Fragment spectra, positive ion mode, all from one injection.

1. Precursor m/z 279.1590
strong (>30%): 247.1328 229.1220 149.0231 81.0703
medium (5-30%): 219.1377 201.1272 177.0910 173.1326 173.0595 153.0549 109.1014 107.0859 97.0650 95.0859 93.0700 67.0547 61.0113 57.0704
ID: Small ions: 173.1326 C13H17+, 153.0549 C8H9O3+, 109.1014 C8H13+, 107.0859 C8H11+, 97.0650 C6H9O+, 95.0859 C7H11+, 93.0700 C7H9+, 81.0703 C6H9+, 67.0547 C5H7+, 57.0704 C4H9+. Formula: undetermined. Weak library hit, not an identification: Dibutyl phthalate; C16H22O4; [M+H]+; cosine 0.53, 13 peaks. Observed at 4.3 min.

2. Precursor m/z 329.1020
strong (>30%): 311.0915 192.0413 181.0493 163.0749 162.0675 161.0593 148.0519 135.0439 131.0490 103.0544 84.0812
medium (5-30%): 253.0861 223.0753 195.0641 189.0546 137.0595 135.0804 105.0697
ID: Small ions: 135.0804 C9H11O+, 105.0697 C8H9+, 103.0544 C8H7+, 84.0812 C5H10N+. Formula: undetermined. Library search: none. Observed at 4.2 min.

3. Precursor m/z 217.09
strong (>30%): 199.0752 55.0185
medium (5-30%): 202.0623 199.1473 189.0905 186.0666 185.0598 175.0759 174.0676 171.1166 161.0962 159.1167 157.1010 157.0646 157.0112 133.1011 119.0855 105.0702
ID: Small ions: 171.1166 C13H15+, 157.1010 C12H13+. Formula: undetermined. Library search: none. Observed at 4.3 min.

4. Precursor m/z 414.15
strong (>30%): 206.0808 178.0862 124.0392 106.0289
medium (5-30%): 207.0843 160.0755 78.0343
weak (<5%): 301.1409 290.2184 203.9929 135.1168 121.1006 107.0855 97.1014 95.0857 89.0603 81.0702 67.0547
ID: Small ions: 160.0755 C10H10NO+, 124.0392 C6H6NO2+, 78.0343 C5H4N+. Formula: undetermined. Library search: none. Observed at 4.2 min.

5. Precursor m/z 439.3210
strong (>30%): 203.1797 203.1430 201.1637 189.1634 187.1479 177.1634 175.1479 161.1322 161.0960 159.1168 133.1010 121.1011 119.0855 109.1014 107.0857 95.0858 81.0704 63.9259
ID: Small ions: 161.1322 C12H17+, 159.1168 C12H15+, 119.0855 C9H11+, 109.1014 C8H13+, 107.0857 C8H11+, 95.0858 C7H11+, 81.0704 C6H9+. Formula: undetermined. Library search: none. Observed at 4.1 min.

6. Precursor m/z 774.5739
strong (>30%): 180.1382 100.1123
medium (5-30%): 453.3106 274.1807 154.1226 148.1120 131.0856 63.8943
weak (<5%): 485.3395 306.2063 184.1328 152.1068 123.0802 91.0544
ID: Small ions: 154.1226 C9H16NO+, 148.1120 C10H14N+, 131.0856 C10H11+, 100.1123 C6H14N+. Formula: undetermined. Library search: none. Observed at 4.1 min.

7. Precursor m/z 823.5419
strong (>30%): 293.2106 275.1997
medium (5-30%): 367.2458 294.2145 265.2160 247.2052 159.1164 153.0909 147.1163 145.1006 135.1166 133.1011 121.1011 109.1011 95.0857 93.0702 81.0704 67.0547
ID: Small ions: 109.1011 C8H13+, 95.0857 C7H11+, 93.0702 C7H9+, 81.0704 C6H9+, 67.0547 C5H7+. Formula: undetermined. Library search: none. Observed at 4.3 min.

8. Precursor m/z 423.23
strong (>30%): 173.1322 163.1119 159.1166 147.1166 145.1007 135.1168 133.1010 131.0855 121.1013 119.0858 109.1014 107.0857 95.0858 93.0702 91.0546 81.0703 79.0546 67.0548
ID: Small ions: 173.1322 C13H17+, 163.1119 C11H15O+, 159.1166 C12H15+, 147.1166 C11H15+, 131.0855 C10H11+, 119.0858 C9H11+, 109.1014 C8H13+, 107.0857 C8H11+, 95.0858 C7H11+, 93.0702 C7H9+, 91.0546 C7H7+, 81.0703 C6H9+, 79.0546 C6H7+, 67.0548 C5H7+. Formula: undetermined. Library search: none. Observed at 4.1 min.

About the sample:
Organism or sample type: Euphorbiaceae
Mass spectrometer: Q-Exactive Plus
Preparation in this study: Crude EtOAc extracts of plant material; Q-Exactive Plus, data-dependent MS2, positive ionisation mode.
Method: Q-Exactive Plus, ddMS2, positive mode
Extract: ethyl acetate
Setting: New Caledonia
Material: plant crude extract
Dataset: New Caledonian Euphorbiaceae part1
